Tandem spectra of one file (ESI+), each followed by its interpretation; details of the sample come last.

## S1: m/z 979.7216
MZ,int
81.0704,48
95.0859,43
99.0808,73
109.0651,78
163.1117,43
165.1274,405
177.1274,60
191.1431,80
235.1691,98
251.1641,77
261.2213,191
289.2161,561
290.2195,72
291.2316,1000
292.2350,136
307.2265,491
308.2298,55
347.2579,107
By mass alone: 109.0651 C7H9O+, 99.0808 C6H11O+. No formula scored well. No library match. Retention time: 8.2 min.

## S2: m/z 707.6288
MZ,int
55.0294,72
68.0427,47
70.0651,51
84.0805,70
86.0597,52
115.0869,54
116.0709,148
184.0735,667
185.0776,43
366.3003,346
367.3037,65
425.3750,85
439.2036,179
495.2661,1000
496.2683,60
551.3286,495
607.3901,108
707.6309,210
By mass alone: 116.0709 C5H10NO2+, 115.0869 C5H11N2O+, 86.0597 C4H8NO+, 84.0805 C5H10N+, 70.0651 C4H8N+, 55.0294 C2H3N2+. No formula scored well. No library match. Retention time: 8.3 min.

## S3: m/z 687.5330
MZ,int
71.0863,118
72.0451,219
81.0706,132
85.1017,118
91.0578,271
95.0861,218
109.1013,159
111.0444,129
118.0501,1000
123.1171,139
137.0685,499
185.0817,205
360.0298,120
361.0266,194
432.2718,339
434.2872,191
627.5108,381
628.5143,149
By mass alone: 118.0501 C4H8NO3+, 111.0444 C6H7O2+, 109.1013 C8H13+, 95.0861 C7H11+, 85.1017 C6H13+, 81.0706 C6H9+, 72.0451 C3H6NO+, 71.0863 C5H11+. No formula scored well. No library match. Retention time: 8.3 min.

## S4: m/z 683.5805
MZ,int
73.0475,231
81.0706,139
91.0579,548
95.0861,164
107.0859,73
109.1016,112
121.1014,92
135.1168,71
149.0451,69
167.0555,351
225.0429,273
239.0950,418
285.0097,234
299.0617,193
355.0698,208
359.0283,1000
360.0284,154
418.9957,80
Likely siloxane background ion. Confidence 0.95. Retention time: 8.3 min.

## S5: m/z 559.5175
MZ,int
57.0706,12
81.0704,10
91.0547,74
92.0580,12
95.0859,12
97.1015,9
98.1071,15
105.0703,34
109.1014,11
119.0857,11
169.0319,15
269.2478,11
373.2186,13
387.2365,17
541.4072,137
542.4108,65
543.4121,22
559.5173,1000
Composition C34H68N2NaO2+; not identified further. This ion alone may not settle the call. Retention time: 8.4 min.

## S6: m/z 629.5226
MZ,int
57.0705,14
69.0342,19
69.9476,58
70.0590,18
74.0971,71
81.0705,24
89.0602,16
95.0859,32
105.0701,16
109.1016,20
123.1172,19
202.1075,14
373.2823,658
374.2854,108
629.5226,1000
Ion C37H70N2NaO4+, likely [M+Na]+ of C37H70N2O4; structure open. This ion alone may not settle the call. Confidence 0.73. Retention time: 8.4 min.
Annotated peaks: m/z 629.5226 C37H70N2NaO4+ (precursor); m/z 373.2823 C21H38N2NaO2+; m/z 95.0859 C7H11+; m/z 74.0971 C4H12N+

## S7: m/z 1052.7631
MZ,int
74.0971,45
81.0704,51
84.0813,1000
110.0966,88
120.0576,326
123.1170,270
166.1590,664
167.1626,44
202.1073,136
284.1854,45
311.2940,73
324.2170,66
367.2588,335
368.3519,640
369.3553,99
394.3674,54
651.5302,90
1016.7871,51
By mass alone: 166.1590 C11H20N+, 110.0966 C7H12N+, 84.0813 C5H10N+, 81.0704 C6H9+. Often a marker: 84.0813 (lysine or pipecolate immonium); isomers are possible. No formula scored well. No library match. Retention time: 8.5 min.

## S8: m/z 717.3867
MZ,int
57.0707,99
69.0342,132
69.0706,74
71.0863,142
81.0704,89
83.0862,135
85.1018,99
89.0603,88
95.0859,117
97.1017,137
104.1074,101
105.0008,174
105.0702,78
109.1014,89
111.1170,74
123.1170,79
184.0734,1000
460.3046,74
By mass alone: 111.1170 C8H15+, 109.1014 C8H13+, 105.0702 C8H9+, 104.1074 C5H14NO+, 97.1017 C7H13+, 95.0859 C7H11+, 89.0603 C4H9O2+, 85.1018 C6H13+, 83.0862 C6H11+, 81.0704 C6H9+, 71.0863 C5H11+, 69.0706 C5H9+, 69.0342 C4H5O+, 57.0707 C4H9+. No formula scored well. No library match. Retention time: 8.5 min.

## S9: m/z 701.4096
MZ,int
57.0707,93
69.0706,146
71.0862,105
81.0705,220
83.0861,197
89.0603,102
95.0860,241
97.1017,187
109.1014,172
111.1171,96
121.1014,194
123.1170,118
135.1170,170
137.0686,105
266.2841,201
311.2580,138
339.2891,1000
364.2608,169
Best ion formula, uncertain: C42H63KO4P+. Likely class: Organic phosphoric acids and derivatives. This ion alone may not settle the call. Confidence 0.87. Retention time: 8.6 min.
Annotated peaks: m/z 135.1170 C10H15+; m/z 121.1014 C9H13+; m/z 111.1171 C8H15+; m/z 109.1014 C8H13+; m/z 97.1017 C7H13+; m/z 95.0860 C7H11+; m/z 83.0861 C6H11+; m/z 81.0705 C6H9+; m/z 71.0862 C5H11+; m/z 69.0706 C5H9+; m/z 57.0707 C4H9+

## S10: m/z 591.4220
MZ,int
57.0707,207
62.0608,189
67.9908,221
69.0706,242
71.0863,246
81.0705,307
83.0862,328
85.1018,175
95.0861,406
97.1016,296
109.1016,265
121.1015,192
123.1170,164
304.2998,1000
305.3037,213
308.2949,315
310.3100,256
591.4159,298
By mass alone: 121.1015 C9H13+, 109.1016 C8H13+, 97.1016 C7H13+, 95.0861 C7H11+, 85.1018 C6H13+, 83.0862 C6H11+, 81.0705 C6H9+, 71.0863 C5H11+, 69.0706 C5H9+, 62.0608 C2H8NO+, 57.0707 C4H9+. No formula scored well. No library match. Retention time: 8.6 min.

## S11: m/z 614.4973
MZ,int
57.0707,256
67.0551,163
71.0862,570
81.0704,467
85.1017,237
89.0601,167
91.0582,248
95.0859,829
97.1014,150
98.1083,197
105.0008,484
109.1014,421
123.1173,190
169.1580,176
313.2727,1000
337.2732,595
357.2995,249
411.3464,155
Best ion formula, uncertain: C35H68NO7+. Retention time: 8.6 min.

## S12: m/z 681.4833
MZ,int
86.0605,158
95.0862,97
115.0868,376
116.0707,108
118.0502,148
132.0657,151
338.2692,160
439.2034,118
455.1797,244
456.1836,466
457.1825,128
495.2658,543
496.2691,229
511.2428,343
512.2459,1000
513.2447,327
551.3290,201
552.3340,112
By mass alone: 132.0657 C5H10NO3+, 118.0502 C4H8NO3+, 116.0707 C5H10NO2+, 115.0868 C5H11N2O+, 95.0862 C7H11+, 86.0605 C4H8NO+. No formula scored well. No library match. Retention time: 8.6 min.

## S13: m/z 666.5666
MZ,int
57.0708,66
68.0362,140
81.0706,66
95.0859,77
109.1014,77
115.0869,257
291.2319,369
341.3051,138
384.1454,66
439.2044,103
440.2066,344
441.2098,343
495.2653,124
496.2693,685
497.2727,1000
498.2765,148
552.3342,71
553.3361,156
Ion C40H76NO6+, likely [M+NH4]+ of C40H72O6; structure open. Much of the strong signal is not assigned to this ion. Retention time: 8.7 min.

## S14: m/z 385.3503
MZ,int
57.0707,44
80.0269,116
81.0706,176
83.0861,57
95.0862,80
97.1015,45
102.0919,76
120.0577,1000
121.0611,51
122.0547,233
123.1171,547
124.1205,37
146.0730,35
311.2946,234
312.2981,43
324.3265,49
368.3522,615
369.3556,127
Composition C23H46NO3+; not identified further. What was isolated is the M+1 isotope of that ion. Confidence 0.92. Retention time: 8.7 min.

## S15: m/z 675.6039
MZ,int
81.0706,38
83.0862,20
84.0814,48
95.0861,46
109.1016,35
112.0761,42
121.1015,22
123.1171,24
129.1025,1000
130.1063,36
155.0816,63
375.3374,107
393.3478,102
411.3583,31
Candidate ion formulas, none certain: C42H79N2O4+ 0.55. Under C42H79N2O4+: peaks explained: 393.3478 C24H45N2O2+, 375.3374 C24H43N2O+, 155.0816 C7H11N2O2+, 129.1025 C6H13N2O+, 112.0761 C6H10NO+, 95.0861 C7H11+, 84.0814 C5H10N+. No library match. Retention time: 8.7 min.

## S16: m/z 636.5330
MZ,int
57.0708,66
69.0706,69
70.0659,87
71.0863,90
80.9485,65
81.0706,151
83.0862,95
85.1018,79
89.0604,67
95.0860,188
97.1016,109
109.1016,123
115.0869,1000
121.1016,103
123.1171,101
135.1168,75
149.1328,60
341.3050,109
Composition C37H75KNO4+; not identified further. This ion alone may not settle the call. Much of the strong signal is not assigned to this ion. Retention time: 8.7 min.

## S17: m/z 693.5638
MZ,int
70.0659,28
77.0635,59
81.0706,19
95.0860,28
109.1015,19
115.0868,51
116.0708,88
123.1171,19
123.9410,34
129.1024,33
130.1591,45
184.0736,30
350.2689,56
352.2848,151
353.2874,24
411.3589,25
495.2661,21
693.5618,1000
By mass alone: 130.1591 C8H20N+, 116.0708 C5H10NO2+, 115.0868 C5H11N2O+, 109.1015 C8H13+, 95.0860 C7H11+, 81.0706 C6H9+, 70.0659 C4H8N+. Often a marker: 70.0659 (proline immonium); isomers are possible. No formula scored well. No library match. Retention time: 8.8 min.

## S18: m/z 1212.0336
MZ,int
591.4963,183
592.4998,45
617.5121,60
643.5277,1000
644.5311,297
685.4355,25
Best ion formula, uncertain: C74H140NaO10+. Much of the strong signal is not assigned to this ion. Retention time: 8.9 min.

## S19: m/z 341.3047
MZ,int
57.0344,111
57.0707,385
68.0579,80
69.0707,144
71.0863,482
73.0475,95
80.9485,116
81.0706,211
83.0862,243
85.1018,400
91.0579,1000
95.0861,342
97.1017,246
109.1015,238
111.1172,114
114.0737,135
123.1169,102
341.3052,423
Composition C21H41O3+; not identified further. Likely class: Glycerolipids. Confidence 1.00. Retention time: 8.9 min.
Annotated peaks: m/z 341.3052 C21H41O3+ (precursor); m/z 111.1172 C8H15+; m/z 109.1015 C8H13+; m/z 97.1017 C7H13+; m/z 95.0861 C7H11+; m/z 85.1018 C6H13+; m/z 83.0862 C6H11+; m/z 81.0706 C6H9+; m/z 71.0863 C5H11+; m/z 69.0707 C5H9+; m/z 57.0707 C4H9+; m/z 57.0344 C3H5O+

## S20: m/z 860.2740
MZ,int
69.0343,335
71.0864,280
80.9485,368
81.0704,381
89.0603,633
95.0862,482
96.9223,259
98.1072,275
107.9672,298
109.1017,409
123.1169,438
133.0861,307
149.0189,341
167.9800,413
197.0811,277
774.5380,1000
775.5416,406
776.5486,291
By mass alone: 109.1017 C8H13+, 95.0862 C7H11+, 89.0603 C4H9O2+, 81.0704 C6H9+, 71.0864 C5H11+, 69.0343 C4H5O+. Often a marker: 89.0603 (polyethylene glycol unit); isomers are possible. No formula scored well. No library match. Retention time: 8.9 min.

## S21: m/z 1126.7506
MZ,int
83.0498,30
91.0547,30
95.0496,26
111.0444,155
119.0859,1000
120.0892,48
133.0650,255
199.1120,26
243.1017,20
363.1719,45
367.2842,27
By mass alone: 119.0859 C9H11+, 111.0444 C6H7O2+. No formula scored well. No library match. Retention time: 9.0 min.

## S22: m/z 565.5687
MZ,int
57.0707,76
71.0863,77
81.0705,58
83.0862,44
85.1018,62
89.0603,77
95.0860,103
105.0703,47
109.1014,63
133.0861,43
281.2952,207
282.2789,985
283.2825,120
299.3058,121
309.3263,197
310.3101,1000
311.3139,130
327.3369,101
[M+H]+ of C36H72N2O2; probably N-[2-(hexadecanoylamino)ethyl]octadecanamide, CCCCCCCCCCCCCCCCCC(=O)NCCNC(=O)CCCCCCCCCCCCCCC or a near isomer. Confidence 0.72. Retention time: 9.0 min.
Annotated peaks: m/z 327.3369 C20H43N2O+; m/z 310.3101 C20H40NO+; m/z 309.3263 C20H41N2+; m/z 299.3058 C18H39N2O+; m/z 282.2789 C18H36NO+; m/z 281.2952 C18H37N2+; m/z 109.1014 C8H13+; m/z 105.0703 C8H9+; m/z 95.0860 C7H11+; m/z 85.1018 C6H13+; m/z 83.0862 C6H11+; m/z 81.0705 C6H9+; m/z 71.0863 C5H11+; m/z 57.0707 C4H9+
Candidates for C36H72N2O2 [M+H]+, with the chance of each: N-[2-(hexadecanoylamino)ethyl]octadecanamide, CCCCCCCCCCCCCCCCCC(=O)NCCNC(=O)CCCCCCCCCCCCCCC: 72%; something else: 28%

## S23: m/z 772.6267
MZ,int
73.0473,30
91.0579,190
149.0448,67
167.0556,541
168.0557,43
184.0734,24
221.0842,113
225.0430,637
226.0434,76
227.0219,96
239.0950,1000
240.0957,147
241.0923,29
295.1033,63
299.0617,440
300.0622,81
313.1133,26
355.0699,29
Likely siloxane background ion. Confidence 0.95. Retention time: 9.0 min.

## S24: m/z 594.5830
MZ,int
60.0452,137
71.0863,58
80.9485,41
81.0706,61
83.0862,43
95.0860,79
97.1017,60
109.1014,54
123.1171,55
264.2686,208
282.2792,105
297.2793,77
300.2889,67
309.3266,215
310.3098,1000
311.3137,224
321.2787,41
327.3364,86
By mass alone: 109.1014 C8H13+, 97.1017 C7H13+, 95.0860 C7H11+, 81.0706 C6H9+, 71.0863 C5H11+, 60.0452 C2H6NO+. No formula scored well. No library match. Retention time: 9.1 min.

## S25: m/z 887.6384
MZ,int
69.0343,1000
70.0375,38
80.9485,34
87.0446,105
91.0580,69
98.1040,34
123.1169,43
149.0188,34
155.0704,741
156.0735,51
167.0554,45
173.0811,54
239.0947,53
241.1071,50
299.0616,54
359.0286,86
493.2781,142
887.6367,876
By mass alone: 87.0446 C4H7O2+, 69.0343 C4H5O+. No formula scored well. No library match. Retention time: 9.1 min.

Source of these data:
Organism or sample type: Mus musculus
Instrument: Q Exactive Plus
Material: cells
Strain: Neuro-2a
Treatment: imidacloprid
Project: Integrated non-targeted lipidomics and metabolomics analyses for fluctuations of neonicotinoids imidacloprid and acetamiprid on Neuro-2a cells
